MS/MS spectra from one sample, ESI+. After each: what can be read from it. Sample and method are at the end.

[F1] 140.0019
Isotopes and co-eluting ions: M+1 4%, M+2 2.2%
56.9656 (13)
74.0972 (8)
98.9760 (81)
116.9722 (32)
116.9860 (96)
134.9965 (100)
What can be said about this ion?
Reads as inorganic or metal-containing ion. Retention 198 s.

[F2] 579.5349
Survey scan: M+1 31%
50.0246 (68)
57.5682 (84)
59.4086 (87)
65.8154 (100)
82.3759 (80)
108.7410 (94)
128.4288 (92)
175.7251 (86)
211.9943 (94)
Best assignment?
Ion formula probably C37H71O4+. A better scan would help confirm this. Some main peaks are unassigned, so the spectrum may be mixed. Retention 202 s.

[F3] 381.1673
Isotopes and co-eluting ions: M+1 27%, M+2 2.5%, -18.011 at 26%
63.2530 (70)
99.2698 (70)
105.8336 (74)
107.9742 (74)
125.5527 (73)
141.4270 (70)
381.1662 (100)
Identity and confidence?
Ion formula C21H26NaO5+; adduct and structure open. This ion alone may not settle the call. Some main peaks are unassigned, so the spectrum may be mixed. Retention 210 s.

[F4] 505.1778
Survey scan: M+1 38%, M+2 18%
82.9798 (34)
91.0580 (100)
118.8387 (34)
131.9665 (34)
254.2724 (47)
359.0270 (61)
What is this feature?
Reads as siloxane background ion. A better scan would help confirm this. Retention 211 s.

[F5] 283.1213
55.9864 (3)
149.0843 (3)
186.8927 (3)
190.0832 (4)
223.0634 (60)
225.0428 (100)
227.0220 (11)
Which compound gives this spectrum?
Reads as siloxane background ion. Retention 210 s.

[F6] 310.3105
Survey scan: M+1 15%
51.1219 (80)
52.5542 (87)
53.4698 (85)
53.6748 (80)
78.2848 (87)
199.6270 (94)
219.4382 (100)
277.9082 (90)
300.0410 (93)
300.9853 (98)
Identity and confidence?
Ion formula probably C20H40NO+. Some main peaks are unassigned, so the spectrum may be mixed. Retention 213 s.

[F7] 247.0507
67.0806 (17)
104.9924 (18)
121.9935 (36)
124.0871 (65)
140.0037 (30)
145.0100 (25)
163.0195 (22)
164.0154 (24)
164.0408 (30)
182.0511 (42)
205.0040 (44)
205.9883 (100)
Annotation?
Precursor loses C3H6 to 205.0040. The spectrum may be mixed. Retention 200 s.

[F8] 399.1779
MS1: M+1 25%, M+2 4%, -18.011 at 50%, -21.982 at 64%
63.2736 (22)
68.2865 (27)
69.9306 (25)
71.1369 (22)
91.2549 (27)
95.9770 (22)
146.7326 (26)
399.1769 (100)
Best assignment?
Ion formula C21H28NaO6+; adduct and structure open. This ion alone may not settle the call. Some main peaks are unassigned, so the spectrum may be mixed. Retention 201 s.

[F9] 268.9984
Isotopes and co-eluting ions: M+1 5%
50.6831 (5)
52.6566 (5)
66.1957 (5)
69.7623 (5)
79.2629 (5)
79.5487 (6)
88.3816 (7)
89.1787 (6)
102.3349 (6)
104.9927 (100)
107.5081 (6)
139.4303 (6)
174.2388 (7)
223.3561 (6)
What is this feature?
Probably not a sample metabolite as such: salt cluster ion, C6H9O6Na4+. A better scan would help confirm this. Retention 210 s.

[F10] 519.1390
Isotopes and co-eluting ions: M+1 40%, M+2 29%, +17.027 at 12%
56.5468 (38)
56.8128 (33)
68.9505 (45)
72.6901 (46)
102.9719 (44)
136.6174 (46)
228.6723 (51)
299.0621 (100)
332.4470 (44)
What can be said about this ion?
Reads as siloxane background ion. A better scan would help confirm this. Retention 210 s.

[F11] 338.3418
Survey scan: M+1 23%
57.0708 (32) (C4H9+)
69.0707 (68) (C5H9+)
71.0863 (47) (C5H11+)
81.0705 (40) (C6H9+)
83.0863 (95) (C6H11+)
85.1020 (27) (C6H13+)
86.0610 (22) (C4H8NO+)
95.0863 (48) (C7H11+)
97.0651 (22) (C6H9O+)
97.1017 (92) (C7H13+)
100.0761 (23) (C5H10NO+)
107.0861 (32) (C8H11+)
109.1013 (24) (C8H13+)
111.0810 (32) (C7H11O+)
111.1170 (41) (C8H15+)
114.0916 (48) (C6H12NO+)
121.1013 (38) (C9H13+)
123.1168 (25) (C9H15+)
125.0957 (34) (C8H13O+)
125.1329 (27) (C9H17+)
135.1174 (26) (C10H15+)
137.1329 (22) (C10H17+)
170.1538 (23) (C10H20NO+)
256.2627 (30)
299.0618 (100)
303.3048 (24) (C22H39+)
321.3147 (52) (C22H41O+)
338.3434 (92) (C22H44NO+ (precursor))
Annotation?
Ion formula C22H44NO+; adduct and structure open. Likely class: Fatty Acyls. Retention 208 s.

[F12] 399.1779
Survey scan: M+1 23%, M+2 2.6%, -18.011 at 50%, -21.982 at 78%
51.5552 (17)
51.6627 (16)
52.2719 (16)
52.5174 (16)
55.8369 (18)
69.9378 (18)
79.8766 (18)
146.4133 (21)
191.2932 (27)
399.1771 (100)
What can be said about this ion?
Ion formula probably C21H28NaO6+. This ion alone may not settle the call. Some main peaks are unassigned, so the spectrum may be mixed. Retention 210 s.

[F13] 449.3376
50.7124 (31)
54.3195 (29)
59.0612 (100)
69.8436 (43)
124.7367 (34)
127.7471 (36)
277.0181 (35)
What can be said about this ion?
Ion formula probably C26H45N2O4+. A better scan would help confirm this. Some main peaks are unassigned, so the spectrum may be mixed. The spectrum may be mixed. Retention 207 s.

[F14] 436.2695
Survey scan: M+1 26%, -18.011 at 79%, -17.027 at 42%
68.0745 (3)
75.0451 (4)
76.9163 (3)
117.0549 (6) (C5H9O3+)
135.0804 (35) (C9H11O+)
164.0428 (3)
199.8619 (3)
209.1172 (100) (C12H17O3+)
233.0210 (3)
408.4963 (3)
Which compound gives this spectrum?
Likely CC(C)OCC(O)COc1ccc(C(C)(C)c2ccc(OCC(O)CO)cc2)cc1 (C24H34O6, [M+NH4]+). Likely class: Benzene and substituted derivatives. Retention 213 s.
Chance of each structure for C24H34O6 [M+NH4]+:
78% CC(C)OCC(O)COc1ccc(C(C)(C)c2ccc(OCC(O)CO)cc2)cc1
22% none of these

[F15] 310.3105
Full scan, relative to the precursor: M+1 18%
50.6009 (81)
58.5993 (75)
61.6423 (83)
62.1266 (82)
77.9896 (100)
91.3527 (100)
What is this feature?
Ion formula probably C20H40NO+. A better scan would help confirm this. Some main peaks are unassigned, so the spectrum may be mixed. Retention 201 s.

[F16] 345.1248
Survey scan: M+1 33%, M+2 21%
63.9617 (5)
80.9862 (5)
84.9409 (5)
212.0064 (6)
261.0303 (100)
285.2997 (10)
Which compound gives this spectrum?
Formula candidates: C18H18FN2O4+, score 0.10. Retention 203 s.

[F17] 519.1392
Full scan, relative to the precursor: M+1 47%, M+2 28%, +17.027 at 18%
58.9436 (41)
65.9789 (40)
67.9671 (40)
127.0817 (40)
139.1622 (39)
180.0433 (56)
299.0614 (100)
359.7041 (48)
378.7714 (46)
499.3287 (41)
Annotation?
Reads as siloxane background ion. A better scan would help confirm this. Retention 199 s.

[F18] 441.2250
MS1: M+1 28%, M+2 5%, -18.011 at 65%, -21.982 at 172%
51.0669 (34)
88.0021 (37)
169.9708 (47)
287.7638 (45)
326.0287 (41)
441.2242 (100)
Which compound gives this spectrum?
Ion formula C24H34NaO6+; adduct and structure open. This ion alone may not settle the call. Some main peaks are unassigned, so the spectrum may be mixed. Retention 211 s.

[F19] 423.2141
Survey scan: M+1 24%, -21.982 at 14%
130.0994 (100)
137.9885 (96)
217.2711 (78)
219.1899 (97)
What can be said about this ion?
Ion formula C24H32NaO5+; adduct and structure open. This ion alone may not settle the call. Some main peaks are unassigned, so the spectrum may be mixed. Retention 207 s.

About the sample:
Organism: Homo sapiens
Acquired on: Thermo Scientific Q Exactive Orbitrap
Sample: method: lipidomics positive mode; time: 12 months after transplantation; material: cerebrospinal fluid; clinical group: secondary progressive multiple sclerosis; treatment: intracerebroventricular transplantation of allogeneic neural stem cells; time group: FU12
Data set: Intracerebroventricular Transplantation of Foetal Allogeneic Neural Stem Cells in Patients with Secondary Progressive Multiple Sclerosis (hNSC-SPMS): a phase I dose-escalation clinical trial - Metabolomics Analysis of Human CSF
